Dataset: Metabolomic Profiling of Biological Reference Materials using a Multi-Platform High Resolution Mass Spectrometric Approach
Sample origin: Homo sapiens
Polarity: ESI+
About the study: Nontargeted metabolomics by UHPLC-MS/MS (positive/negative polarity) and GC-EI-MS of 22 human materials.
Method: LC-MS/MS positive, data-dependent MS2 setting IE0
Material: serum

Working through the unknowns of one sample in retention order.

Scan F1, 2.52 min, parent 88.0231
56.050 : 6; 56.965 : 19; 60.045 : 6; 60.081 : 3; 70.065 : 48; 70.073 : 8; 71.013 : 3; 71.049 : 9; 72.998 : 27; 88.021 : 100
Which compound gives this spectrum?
By mass alone: 56.050 C3H6N+.

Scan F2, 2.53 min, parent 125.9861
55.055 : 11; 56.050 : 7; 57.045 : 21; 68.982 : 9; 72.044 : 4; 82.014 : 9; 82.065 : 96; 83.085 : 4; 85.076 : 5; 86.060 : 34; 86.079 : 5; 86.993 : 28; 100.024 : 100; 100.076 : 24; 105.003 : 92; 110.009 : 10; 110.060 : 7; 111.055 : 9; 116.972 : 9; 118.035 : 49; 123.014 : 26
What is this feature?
Reads as magnesium adduct ion (MgC3H4NOS+). (p = 0.63)

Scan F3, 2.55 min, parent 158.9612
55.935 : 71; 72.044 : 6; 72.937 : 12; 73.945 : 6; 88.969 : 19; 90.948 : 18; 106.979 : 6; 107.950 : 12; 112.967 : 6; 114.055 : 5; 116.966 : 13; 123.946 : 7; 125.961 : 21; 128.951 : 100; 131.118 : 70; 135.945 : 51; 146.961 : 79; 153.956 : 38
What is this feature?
Likely inorganic or metal-containing ion. (p = 0.80)

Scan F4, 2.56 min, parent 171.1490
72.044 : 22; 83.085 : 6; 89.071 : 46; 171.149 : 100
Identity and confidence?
Likely formula C9H18N2O ([M+H]+, ion C9H19N2O+). (p = 0.90).
Annotated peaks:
- m/z 72.044 C3H6NO+ loss of C6H13N
- m/z 83.085 C6H11+ loss of C3H8N2O
- m/z 89.071 C3H9N2O+ loss of C6H10
- m/z 171.149 C9H19N2O+ precursor
Structure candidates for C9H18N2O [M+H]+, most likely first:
- 3-Cyclohexyl-1,1-dimethylurea, CN(C)C(=O)NC1CCCCC1 0.28
- something else 0.72

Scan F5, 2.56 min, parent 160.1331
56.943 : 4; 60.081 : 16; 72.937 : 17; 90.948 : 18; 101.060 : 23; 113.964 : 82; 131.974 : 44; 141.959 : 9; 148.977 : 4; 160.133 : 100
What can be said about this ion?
Tentative composition C8H18NO2+. Some main peaks are unassigned, so the spectrum may be mixed.

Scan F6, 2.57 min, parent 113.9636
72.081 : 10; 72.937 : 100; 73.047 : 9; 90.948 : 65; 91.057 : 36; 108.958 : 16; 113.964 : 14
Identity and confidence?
Reads as iron adduct ion (FeC2H4NO+). (p = 0.97)

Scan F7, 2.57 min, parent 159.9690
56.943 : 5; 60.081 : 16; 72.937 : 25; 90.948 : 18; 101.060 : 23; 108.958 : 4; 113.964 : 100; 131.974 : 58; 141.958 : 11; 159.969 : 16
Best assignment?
Likely inorganic or metal-containing ion. (p = 0.80)

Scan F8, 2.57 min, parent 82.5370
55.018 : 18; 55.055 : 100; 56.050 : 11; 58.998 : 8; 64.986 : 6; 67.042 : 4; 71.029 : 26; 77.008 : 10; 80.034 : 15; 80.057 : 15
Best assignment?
No annotation.

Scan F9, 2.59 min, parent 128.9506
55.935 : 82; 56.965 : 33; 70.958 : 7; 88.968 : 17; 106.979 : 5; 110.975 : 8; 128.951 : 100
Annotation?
Likely inorganic or metal-containing ion. (p = 0.80)

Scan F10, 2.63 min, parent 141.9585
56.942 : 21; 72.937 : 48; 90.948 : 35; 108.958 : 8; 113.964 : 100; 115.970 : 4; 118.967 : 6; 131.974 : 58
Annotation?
Likely inorganic or metal-containing ion. (p = 0.80)

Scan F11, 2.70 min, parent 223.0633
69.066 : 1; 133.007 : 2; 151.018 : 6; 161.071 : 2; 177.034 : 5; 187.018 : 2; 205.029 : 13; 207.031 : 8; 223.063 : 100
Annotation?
Likely siloxane background ion. A better scan would help confirm this. (p = 0.93)

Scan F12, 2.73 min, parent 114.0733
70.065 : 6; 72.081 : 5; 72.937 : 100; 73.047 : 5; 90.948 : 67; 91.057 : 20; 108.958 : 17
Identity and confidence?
Not annotated.

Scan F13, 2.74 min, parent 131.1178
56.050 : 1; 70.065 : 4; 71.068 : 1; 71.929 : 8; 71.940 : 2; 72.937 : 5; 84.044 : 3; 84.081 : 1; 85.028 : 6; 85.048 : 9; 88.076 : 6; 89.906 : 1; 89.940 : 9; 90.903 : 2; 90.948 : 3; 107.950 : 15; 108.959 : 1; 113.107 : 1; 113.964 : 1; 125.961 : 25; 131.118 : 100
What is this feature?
Tentative composition C6H15N2O+.

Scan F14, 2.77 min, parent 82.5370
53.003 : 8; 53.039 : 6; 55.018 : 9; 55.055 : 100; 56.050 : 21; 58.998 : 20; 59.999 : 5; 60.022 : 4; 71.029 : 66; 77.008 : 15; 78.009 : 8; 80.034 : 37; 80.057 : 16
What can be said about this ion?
No confident match or formula.

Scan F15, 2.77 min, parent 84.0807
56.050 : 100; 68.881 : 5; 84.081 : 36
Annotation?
Tentative composition C5H10N+. (p = 0.72).
Annotated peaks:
- m/z 56.050 C3H6N+ loss of C2H4
- m/z 84.081 C5H10N+ precursor

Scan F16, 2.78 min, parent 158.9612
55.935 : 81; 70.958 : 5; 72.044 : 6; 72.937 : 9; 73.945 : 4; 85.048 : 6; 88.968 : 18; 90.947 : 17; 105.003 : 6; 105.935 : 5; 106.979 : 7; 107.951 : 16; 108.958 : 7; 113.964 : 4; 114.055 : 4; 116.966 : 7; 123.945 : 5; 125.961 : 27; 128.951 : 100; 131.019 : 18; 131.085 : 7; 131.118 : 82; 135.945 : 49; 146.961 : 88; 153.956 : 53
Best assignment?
Likely inorganic or metal-containing ion. (p = 0.80)
